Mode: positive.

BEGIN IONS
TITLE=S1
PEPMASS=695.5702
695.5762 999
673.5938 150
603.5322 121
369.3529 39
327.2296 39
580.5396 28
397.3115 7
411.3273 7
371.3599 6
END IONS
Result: Tentative composition C47H76NaO2+. Another ion of the same compound would help confirm this. Eluted at 10.7 min.

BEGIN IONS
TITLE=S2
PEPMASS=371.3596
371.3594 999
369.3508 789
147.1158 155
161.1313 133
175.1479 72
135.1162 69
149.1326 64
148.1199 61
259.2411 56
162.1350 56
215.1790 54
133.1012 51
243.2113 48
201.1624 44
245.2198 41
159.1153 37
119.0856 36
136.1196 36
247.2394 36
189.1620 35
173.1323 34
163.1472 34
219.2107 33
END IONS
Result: Tentative composition C27H45+. The selected precursor is its M+2 isotope peak. Eluted at 10.8 min.

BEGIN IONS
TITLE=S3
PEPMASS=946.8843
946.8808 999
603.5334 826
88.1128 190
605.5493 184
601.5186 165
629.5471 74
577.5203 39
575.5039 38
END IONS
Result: Tentative composition C60H116NO6+. Eluted at 10.7 min.
Annotated peaks: 575.5039 = C37H67O4+; 577.5203 = C37H69O4+; 603.5334 = C39H71O4+; 605.5493 = C39H73O4+; 946.8808 = precursor

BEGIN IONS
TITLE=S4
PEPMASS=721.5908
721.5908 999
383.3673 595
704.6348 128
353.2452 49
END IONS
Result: Tentatively the lipid CE 22:5 (C49H78O2, [M+Na]+). Another ion of the same compound would help confirm this. Eluted at 10.8 min.

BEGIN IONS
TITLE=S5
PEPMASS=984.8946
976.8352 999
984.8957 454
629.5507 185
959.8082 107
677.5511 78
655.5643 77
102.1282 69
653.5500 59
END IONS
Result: Tentative composition C63H118NO6+. Much of the strong signal is not assigned to this ion. Eluted at 10.6 min.

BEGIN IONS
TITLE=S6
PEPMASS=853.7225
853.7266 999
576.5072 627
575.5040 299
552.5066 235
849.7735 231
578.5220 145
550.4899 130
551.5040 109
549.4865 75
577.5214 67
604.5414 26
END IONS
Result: Tentative composition C53H98NaO6+. Eluted at 10.4 min.

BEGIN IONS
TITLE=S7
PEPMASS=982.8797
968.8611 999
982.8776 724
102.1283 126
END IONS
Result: Tentative composition C63H116NO6+. This scan alone may not settle the call. Eluted at 10.4 min.
Annotated peaks: 968.8611 = C62H114NO6+ loss of CH2; 982.8776 = precursor

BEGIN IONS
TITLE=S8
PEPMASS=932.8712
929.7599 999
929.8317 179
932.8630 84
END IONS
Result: Tentative composition C59H114NO6+. This scan alone may not settle the call. Much of the strong signal is not assigned to this ion. Eluted at 10.5 min.

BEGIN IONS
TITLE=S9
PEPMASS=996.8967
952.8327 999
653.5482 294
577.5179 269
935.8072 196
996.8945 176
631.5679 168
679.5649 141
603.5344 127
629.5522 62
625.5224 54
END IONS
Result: Tentative composition C64H118NO6+. Likely class: Glycerolipids. Eluted at 10.6 min.
Annotated peaks: 577.5179 = C37H69O4+; 603.5344 = C39H71O4+; 625.5224 = C41H69O4+; 629.5522 = C41H73O4+; 631.5679 = C41H75O4+; 653.5482 = C43H73O4+; 952.8327 = C61H110NO6+ loss of C3H8; 996.8945 = precursor

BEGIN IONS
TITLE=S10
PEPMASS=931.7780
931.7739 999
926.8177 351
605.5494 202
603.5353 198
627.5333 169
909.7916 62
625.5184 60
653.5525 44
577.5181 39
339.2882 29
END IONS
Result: Tentative composition C59H104NaO6+. Likely class: Glycerolipids. Eluted at 10.6 min.

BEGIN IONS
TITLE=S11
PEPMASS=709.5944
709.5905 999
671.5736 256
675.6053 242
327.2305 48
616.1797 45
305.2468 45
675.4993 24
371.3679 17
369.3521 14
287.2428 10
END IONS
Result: Tentatively SE 28:1/20:4, CCCCCC=CCC=CCC=CCC=CCCCC(=O)OC1CCC2(C)C(=CCC3C2CCC2(C)C(C(C)CCC(C)C(C)C)CCC32)C1 or a related isomer (C48H78O2, [M+Na]+). Another ion of the same compound would help confirm this. Eluted at 10.8 min.

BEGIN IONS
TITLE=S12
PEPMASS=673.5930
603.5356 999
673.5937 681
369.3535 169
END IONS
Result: Ion formula C47H77O2+; adduct and structure open. This scan alone may not settle the call. Much of the strong signal is not assigned to this ion. Eluted at 10.7 min.

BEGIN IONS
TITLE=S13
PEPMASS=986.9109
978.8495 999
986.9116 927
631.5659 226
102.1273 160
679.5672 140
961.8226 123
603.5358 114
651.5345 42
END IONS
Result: Tentative composition C63H118NO6+. The selected precursor is its M+2 isotope peak. Eluted at 10.7 min.

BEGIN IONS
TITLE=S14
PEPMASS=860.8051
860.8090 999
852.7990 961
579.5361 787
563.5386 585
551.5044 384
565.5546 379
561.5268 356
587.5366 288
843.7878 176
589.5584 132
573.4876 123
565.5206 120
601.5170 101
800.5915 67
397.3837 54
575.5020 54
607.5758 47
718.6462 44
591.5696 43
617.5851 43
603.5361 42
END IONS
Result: Ion formula C55H106NO5+; adduct and structure open. This scan alone may not settle the call. Eluted at 10.9 min.
Annotated peaks: 397.3837 = C29H49+; 551.5044 = C35H67O4+; 561.5268 = C37H69O3+; 563.5386 = C37H71O3+; 565.5206 = C36H69O4+; 565.5546 = C37H73O3+; 575.5020 = C37H67O4+; 579.5361 = C37H71O4+; 587.5366 = C39H71O3+; 589.5584 = C39H73O3+; 591.5696 = C39H75O3+; 603.5361 = C39H71O4+; 617.5851 = C41H77O3+; 860.8090 = precursor

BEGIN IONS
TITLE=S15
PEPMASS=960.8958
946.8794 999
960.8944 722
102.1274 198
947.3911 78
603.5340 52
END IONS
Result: Tentative composition C61H118NO6+. Eluted at 10.7 min.
Annotated peaks: 603.5340 = C39H71O4+; 946.8794 = C60H116NO6+ loss of CH2; 960.8944 = precursor

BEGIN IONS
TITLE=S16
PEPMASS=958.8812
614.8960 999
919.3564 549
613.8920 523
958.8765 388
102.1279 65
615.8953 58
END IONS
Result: Tentative composition C61H116NO6+. Much of the strong signal is not assigned to this ion. Eluted at 10.5 min.

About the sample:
Species: Mus musculus
Time: 10 months
Treatment: maternal Mediterranean diet plus BPA
Material: plasma
Data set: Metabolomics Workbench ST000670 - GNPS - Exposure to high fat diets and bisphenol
